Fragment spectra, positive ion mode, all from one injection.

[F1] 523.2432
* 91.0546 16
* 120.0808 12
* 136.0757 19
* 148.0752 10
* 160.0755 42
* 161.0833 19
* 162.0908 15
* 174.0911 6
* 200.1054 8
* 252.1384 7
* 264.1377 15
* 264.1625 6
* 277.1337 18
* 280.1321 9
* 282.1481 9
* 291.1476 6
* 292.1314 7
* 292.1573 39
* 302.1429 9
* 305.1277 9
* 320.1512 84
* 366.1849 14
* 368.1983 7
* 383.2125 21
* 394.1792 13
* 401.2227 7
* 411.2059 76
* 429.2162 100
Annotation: By mass alone: 120.0808 C8H10N+, 91.0546 C7H7+. Eluted at 3.0 min.

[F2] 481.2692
* 91.0548 14 <C7H7+>
* 109.0651 6 <C7H9O+>
* 120.0810 15 <C8H10N+>
* 124.0750 4 <C7H10NO+>
* 133.1005 4
* 136.0750 7 <C8H10NO+>
* 146.0602 6 <C9H8NO+>
* 148.0754 17 <C9H10NO+>
* 161.0956 5 <C11H13O+>
* 162.0910 47 <C10H12NO+>
* 174.0912 5 <C11H12NO+>
* 198.0905 8
* 216.1015 24 <C13H14NO2+>
* 252.1390 4 <C17H18NO+>
* 270.1495 4 <C17H20NO2+>
* 308.1622 5
* 326.1733 8
* 449.2430 100 <C27H33N2O4+ (CH4O lost)>
Annotation: C28H37N2O5+; most likely C28H36N2O5 as [M+H]+. No structure assigned. Estimated probability 0.89. Eluted at 3.0 min.

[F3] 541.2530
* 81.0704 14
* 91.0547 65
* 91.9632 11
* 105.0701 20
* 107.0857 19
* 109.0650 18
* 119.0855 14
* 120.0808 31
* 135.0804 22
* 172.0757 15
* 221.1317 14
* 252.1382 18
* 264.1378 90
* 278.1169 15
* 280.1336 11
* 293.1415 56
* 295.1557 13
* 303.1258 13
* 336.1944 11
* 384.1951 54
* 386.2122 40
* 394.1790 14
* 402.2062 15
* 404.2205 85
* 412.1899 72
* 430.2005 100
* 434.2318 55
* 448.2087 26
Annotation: By mass alone: 120.0808 C8H10N+, 119.0855 C9H11+, 109.0650 C7H9O+, 107.0857 C8H11+, 105.0701 C8H9+, 91.0547 C7H7+, 81.0704 C6H9+. Candidate ion formulas, none certain: C29H37N2O8+ (97% of fragment height). Eluted at 3.0 min.

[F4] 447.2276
* 91.0547 17 <C7H7+>
* 117.0701 5 <C9H9+>
* 120.0810 20 <C8H10N+>
* 158.0963 6 <C11H12N+>
* 160.0757 33 <C10H10NO+>
* 160.1117 6 <C11H14N+>
* 161.0835 14 <C10H11NO+•>
* 162.0914 11 <C10H12NO+>
* 174.0915 8 <C11H12NO+>
* 176.1067 9 <C11H14NO+>
* 186.0912 6 <C12H12NO+>
* 198.0917 6 <C13H12NO+>
* 204.1015 16 <C12H14NO2+>
* 212.1068 11 <C14H14NO+>
* 214.1223 7 <C14H16NO+>
* 216.1019 4 <C13H14NO2+>
* 232.1333 4 <C14H18NO2+>
* 240.1375 9
* 264.1391 9 <C18H18NO+>
* 280.1320 8
* 282.1481 8
* 292.1329 5 <C19H18NO2+>
* 320.1513 4
* 401.2216 19 <C26H29N2O2+ (CH2O2 lost)>
* 411.2058 16
* 429.2168 100 <C27H29N2O3+ (H2O lost)>
* 447.2277 47 <C27H31N2O4+ precursor>
Annotation: C27H31N2O4+; most likely C27H30N2O4 as [M+H]+. No structure assigned. Estimated probability 0.75. Eluted at 3.0 min.

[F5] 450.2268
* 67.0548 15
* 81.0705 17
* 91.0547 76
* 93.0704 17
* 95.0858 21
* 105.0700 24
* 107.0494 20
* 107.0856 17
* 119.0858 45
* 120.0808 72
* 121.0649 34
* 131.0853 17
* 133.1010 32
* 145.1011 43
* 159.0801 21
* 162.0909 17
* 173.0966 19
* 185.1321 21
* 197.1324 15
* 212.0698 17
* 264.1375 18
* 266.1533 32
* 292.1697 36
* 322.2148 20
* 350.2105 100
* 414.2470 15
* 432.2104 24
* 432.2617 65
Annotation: By mass alone: 145.1011 C11H13+, 133.1010 C10H13+, 131.0853 C10H11+, 121.0649 C8H9O+, 120.0808 C8H10N+, 119.0858 C9H11+, 107.0856 C8H11+, 107.0494 C7H7O+, 105.0700 C8H9+, 95.0858 C7H11+, 93.0704 C7H9+, 91.0547 C7H7+, 81.0705 C6H9+, 67.0548 C5H7+. Eluted at 3.1 min.

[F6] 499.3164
* 71.0498 7 <C4H7O+>
* 79.0548 5 <C6H7+>
* 91.0548 21 <C7H7+>
* 99.0445 26 <C5H7O2+>
* 109.0651 100 <C7H9O+>
* 117.0701 7 <C9H9+>
* 120.0809 34 <C8H10N+>
* 142.8900 6
* 149.0963 13 <C10H13O+>
* 161.0961 7 <C11H13O+>
* 161.7993 5
* 171.0804 6 <C12H11O+>
* 172.0752 11 <C11H10NO+>
* 244.1335 13 <C15H18NO2+>
* 277.9886 6
* 296.1626 6
* 326.1744 7
* 336.1945 10
* 337.8577 6
* 353.7961 7
* 354.2067 7 <C22H28NO3+>
* 360.1929 7
* 378.2063 6
* 400.2270 19 <C27H30NO2+ (C2H13NO3 lost)>
* 418.2340 19
* 436.2466 49
* 454.2574 20
Annotation: Best ion formula, uncertain: C29H43N2O5+. Estimated probability 0.63. Eluted at 3.1 min.

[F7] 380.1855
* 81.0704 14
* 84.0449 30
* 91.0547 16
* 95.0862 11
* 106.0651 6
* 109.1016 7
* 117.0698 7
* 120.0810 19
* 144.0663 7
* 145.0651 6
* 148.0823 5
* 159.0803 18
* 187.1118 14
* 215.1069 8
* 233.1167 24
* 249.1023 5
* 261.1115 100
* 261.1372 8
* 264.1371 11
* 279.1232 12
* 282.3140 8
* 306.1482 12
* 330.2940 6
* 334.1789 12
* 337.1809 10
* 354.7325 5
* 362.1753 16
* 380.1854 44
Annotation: Composition C23H26NO4+; not identified further. Eluted at 3.1 min.

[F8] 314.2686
* 60.0452 7 <C2H6NO+>
* 88.0762 37 <C4H10NO+>
* 100.1125 28 <C6H14N+>
* 102.0916 5 <C5H12NO+>
* 130.1227 91 <C7H16NO+>
* 144.1383 8 <C8H18NO+>
* 160.1331 77 <C8H18NO2+>
* 314.2685 100 <C18H36NO3+ precursor>
Annotation: [M+H]+ of C18H35NO3; a weak lead is CCCN(CC)CC1COC2(CCC(C(C)(C)CO)CC2)O1 or something close to it. Estimated probability 0.51. Eluted at 3.2 min.

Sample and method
Source: Solanum tuberosum
MS platform: Orbitrap
Material: tuber skin (periderm)
Extract: methanol with 1% acetic acid
Tags: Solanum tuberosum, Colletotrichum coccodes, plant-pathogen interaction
